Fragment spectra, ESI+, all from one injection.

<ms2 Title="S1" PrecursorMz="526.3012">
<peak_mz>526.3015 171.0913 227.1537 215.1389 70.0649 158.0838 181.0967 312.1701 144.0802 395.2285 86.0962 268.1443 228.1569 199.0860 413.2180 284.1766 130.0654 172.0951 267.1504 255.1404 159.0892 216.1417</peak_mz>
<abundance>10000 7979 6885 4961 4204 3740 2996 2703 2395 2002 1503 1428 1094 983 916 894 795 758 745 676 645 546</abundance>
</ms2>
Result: Ion formula probably C28H40N5O5+. Retention time: 350 s.
Possible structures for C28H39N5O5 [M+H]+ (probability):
  CC(C)CC1NC(C(=O)NCC(=O)N2CCCC2C(=O)NC(C(=O)O)C(C)C)Cc2c[nH]c3cccc1c23 (in silico), p=11%
  something else, p=89%
Peaks:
  m/z 526.3015 precursor
  m/z 413.2180 C22H29N4O4+
  m/z 395.2285 C19H31N4O5+
  m/z 312.1701 C18H22N3O2+
  m/z 268.1443 C16H18N3O+
  m/z 227.1537 C15H19N2+
  m/z 215.1389 C10H19N2O3+
  m/z 199.0860 C12H11N2O+
  m/z 181.0967 C9H13N2O2+
  m/z 171.0913 C11H11N2+
  m/z 158.0838 C10H10N2+•
  m/z 144.0802 C10H10N+
  m/z 130.0654 C9H8N+
  m/z 86.0962 C5H12N+
  m/z 70.0649 C4H8N+

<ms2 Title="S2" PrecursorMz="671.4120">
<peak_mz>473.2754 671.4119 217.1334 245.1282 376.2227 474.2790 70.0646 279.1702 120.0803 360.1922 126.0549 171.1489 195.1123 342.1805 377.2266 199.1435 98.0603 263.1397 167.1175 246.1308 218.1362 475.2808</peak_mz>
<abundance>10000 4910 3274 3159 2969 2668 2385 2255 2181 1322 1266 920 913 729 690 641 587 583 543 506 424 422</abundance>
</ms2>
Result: Tentatively CC(C)CC(NC(=O)C(Cc1ccccc1)NC(=O)C1CCCN1C(=O)C1CCCN1C(=O)C(NC(=O)C(N)C(C)C)C(C)C)C(=O)O or a related isomer (C35H54N6O7, [M+H]+). Likely class: Polypeptides. Retention time: 352 s.
Possible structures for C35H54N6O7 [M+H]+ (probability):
  CC(C)CC(NC(=O)C(Cc1ccccc1)NC(=O)C1CCCN1C(=O)C1CCCN1C(=O)C(NC(=O)C(N)C(C)C)C(C)C)C(=O)O, p=57%
  CCC(C)C(NC(=O)C(Cc1ccccc1)NC(=O)C1CCCN1C(=O)C1CCCN1C(=O)C(NC(=O)C(N)C(C)C)C(C)C)C(=O)O (in silico), p=5%
  something else, p=38%
Peaks:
  m/z 671.4119 precursor
  m/z 473.2754 C25H37N4O5+
  m/z 376.2227 C20H30N3O4+
  m/z 360.1922 C19H26N3O4+
  m/z 342.1805 C19H24N3O3+
  m/z 279.1702 C15H23N2O3+
  m/z 263.1397 C14H19N2O3+
  m/z 245.1282 C14H17N2O2+
  m/z 217.1334 C13H17N2O+
  m/z 199.1435 C10H19N2O2+
  m/z 195.1123 C10H15N2O2+
  m/z 171.1489 C9H19N2O+
  m/z 167.1175 C9H15N2O+
  m/z 126.0549 C6H8NO2+
  m/z 98.0603 C5H8NO+
  m/z 70.0646 C4H8N+

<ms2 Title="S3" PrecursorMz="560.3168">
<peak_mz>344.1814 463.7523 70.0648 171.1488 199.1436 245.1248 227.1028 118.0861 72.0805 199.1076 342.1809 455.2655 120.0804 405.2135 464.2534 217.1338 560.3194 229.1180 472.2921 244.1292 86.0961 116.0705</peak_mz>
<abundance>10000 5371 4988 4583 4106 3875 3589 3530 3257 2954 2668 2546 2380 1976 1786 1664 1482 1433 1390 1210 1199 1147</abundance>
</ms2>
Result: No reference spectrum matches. No confident formula. By mass alone: 118.0861 C5H12NO2+, 116.0705 C5H10NO2+, 86.0961 C5H12N+, 72.0805 C4H10N+, 70.0648 C4H8N+. Often a marker: 70.0648 (proline immonium); isomers are possible. Retention time: 352 s.

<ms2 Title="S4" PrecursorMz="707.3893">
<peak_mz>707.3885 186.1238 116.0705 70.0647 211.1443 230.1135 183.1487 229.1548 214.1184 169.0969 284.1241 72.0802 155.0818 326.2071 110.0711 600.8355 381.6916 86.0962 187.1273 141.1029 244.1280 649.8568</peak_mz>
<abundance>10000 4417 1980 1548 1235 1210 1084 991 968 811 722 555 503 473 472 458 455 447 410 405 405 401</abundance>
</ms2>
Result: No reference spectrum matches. No confident formula. By mass alone: 141.1029 C7H13N2O+, 116.0705 C5H10NO2+, 86.0962 C5H12N+, 72.0802 C4H10N+, 70.0647 C4H8N+. Often a marker: 70.0647 (proline immonium); isomers are possible. Retention time: 356 s.

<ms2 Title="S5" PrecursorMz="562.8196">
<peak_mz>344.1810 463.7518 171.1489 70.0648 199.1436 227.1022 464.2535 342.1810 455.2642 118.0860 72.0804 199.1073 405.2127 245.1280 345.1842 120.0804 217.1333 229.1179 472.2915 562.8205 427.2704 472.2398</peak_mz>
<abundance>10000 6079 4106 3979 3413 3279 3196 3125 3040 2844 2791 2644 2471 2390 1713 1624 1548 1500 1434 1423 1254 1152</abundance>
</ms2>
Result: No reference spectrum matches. No confident formula. By mass alone: 118.0860 C5H12NO2+, 72.0804 C4H10N+, 70.0648 C4H8N+. Often a marker: 70.0648 (proline immonium); isomers are possible. Retention time: 359 s.

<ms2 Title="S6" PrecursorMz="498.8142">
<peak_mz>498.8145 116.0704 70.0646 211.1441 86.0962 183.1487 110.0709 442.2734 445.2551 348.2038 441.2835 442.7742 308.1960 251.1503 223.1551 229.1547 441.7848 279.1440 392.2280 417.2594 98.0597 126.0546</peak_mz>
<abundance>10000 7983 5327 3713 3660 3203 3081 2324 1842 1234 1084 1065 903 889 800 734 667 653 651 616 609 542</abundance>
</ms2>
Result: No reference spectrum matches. No confident formula. By mass alone: 116.0704 C5H10NO2+, 110.0709 C5H8N3+, 86.0962 C5H12N+, 70.0646 C4H8N+. Often a marker: 110.0709 (histidine immonium), 86.0962 (leucine or isoleucine immonium), 70.0646 (proline immonium); isomers are possible. Retention time: 360 s.

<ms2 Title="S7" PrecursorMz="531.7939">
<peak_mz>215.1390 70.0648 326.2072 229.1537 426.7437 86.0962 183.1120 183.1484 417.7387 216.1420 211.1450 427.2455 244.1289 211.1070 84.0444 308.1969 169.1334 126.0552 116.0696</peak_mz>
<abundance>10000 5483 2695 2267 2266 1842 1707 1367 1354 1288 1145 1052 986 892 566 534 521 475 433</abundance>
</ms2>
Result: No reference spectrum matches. No confident formula. By mass alone: 86.0962 C5H12N+, 84.0444 C4H6NO+, 70.0648 C4H8N+. Often a marker: 86.0962 (leucine or isoleucine immonium), 70.0648 (proline immonium); isomers are possible. Retention time: 360 s.

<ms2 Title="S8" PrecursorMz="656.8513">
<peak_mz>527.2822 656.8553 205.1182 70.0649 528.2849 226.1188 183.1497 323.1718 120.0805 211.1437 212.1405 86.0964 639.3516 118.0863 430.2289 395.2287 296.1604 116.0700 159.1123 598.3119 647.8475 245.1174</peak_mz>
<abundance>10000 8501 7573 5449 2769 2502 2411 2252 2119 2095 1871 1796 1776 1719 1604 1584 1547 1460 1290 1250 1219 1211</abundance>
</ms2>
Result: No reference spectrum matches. No confident formula. By mass alone: 118.0863 C5H12NO2+, 116.0700 C5H10NO2+, 86.0964 C5H12N+, 70.0649 C4H8N+. Often a marker: 86.0964 (leucine or isoleucine immonium), 70.0649 (proline immonium); isomers are possible. Retention time: 364 s.

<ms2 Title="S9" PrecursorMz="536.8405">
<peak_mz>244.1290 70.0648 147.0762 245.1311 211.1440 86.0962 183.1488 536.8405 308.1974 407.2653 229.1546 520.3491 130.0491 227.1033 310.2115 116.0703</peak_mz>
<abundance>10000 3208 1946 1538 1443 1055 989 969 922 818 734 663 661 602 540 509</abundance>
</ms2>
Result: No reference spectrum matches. No confident formula. By mass alone: 147.0762 C5H11N2O3+, 130.0491 C5H8NO3+, 116.0703 C5H10NO2+, 86.0962 C5H12N+, 70.0648 C4H8N+. Often a marker: 70.0648 (proline immonium); isomers are possible. Retention time: 364 s.

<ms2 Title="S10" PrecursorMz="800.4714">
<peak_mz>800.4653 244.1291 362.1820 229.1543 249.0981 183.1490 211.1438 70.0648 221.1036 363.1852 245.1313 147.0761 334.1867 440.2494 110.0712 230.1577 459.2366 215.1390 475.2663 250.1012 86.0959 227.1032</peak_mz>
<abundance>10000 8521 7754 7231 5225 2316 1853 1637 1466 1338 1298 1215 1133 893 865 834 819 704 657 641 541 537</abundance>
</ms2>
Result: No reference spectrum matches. No confident formula. By mass alone: 147.0761 C5H11N2O3+, 86.0959 C5H12N+, 70.0648 C4H8N+. Often a marker: 70.0648 (proline immonium); isomers are possible. Retention time: 367 s.

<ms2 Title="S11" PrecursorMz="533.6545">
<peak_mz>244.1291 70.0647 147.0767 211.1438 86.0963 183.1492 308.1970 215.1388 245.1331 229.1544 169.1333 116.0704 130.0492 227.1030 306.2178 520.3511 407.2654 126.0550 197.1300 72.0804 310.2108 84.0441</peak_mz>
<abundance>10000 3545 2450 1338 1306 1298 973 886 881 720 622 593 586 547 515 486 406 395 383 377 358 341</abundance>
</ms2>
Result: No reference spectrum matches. No confident formula. By mass alone: 130.0492 C5H8NO3+, 116.0704 C5H10NO2+, 86.0963 C5H12N+, 70.0647 C4H8N+. Often a marker: 70.0647 (proline immonium); isomers are possible. Retention time: 368 s.

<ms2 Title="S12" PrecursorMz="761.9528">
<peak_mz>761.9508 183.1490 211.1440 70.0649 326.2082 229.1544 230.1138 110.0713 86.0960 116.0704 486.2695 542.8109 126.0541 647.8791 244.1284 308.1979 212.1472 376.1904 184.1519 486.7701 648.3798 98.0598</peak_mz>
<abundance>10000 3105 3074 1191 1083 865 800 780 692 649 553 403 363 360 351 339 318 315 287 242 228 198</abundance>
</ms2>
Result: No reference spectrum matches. No confident formula. By mass alone: 116.0704 C5H10NO2+, 86.0960 C5H12N+, 70.0649 C4H8N+. Often a marker: 86.0960 (leucine or isoleucine immonium), 70.0649 (proline immonium); isomers are possible. Retention time: 369 s.

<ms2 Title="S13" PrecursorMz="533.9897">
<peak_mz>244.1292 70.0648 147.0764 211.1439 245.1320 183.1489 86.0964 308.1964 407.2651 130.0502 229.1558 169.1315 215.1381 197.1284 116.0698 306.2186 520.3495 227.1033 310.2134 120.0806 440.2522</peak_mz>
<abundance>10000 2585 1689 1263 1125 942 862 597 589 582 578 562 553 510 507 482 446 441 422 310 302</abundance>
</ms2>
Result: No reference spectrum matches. No confident formula. By mass alone: 147.0764 C5H11N2O3+, 130.0502 C5H8NO3+, 116.0698 C5H10NO2+, 86.0964 C5H12N+, 70.0648 C4H8N+. Often a marker: 70.0648 (proline immonium); isomers are possible. Retention time: 369 s.

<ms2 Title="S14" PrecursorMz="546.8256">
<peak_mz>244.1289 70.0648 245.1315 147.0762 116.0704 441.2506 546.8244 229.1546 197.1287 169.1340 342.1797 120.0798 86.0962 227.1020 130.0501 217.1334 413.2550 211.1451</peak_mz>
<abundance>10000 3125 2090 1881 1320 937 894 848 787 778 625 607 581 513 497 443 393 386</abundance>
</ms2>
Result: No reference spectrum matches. No confident formula. By mass alone: 169.1340 C9H17N2O+, 147.0762 C5H11N2O3+, 116.0704 C5H10NO2+, 86.0962 C5H12N+, 70.0648 C4H8N+. Often a marker: 70.0648 (proline immonium); isomers are possible. Retention time: 370 s.

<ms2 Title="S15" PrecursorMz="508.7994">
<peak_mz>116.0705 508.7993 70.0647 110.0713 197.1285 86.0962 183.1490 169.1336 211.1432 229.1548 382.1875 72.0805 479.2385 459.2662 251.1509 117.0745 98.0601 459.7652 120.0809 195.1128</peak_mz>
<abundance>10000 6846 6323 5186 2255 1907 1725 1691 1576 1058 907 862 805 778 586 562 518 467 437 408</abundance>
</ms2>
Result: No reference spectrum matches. No confident formula. By mass alone: 169.1336 C9H17N2O+, 116.0705 C5H10NO2+, 98.0601 C5H8NO+, 86.0962 C5H12N+, 72.0805 C4H10N+, 70.0647 C4H8N+. Often a marker: 86.0962 (leucine or isoleucine immonium), 70.0647 (proline immonium); isomers are possible. Retention time: 371 s.

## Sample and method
Sample origin: Burkholderia
Mass spectrometer: impact
Preparation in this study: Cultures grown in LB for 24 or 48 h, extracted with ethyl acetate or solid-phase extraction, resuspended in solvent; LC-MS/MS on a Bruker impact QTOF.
Extract: solid-phase extraction
Time: 48 h
Medium: LB
Dataset: Burkholderia trimethoprim LB
Tags: Burkholderia, Trimethoprim
